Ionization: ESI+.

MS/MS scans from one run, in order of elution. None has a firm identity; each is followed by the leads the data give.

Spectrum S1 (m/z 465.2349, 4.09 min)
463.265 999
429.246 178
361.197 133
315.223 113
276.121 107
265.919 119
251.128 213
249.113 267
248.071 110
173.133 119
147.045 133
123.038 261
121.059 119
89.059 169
Low-mass fragments fit 173.133 C13H17+.

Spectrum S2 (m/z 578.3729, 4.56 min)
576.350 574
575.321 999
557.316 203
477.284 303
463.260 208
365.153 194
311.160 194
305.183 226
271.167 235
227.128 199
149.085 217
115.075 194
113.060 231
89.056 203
Low-mass fragments fit 115.075 C6H11O2+, 113.060 C6H9O2+.

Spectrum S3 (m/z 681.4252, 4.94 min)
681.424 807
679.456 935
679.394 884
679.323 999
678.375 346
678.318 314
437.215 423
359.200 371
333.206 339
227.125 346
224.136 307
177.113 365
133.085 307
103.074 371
Unassigned.

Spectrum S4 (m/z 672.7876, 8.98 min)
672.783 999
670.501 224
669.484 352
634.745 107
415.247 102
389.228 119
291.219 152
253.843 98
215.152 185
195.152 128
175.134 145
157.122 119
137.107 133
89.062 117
Low-mass fragments fit 157.122 C9H17O2+, 137.107 C8H13N2+.
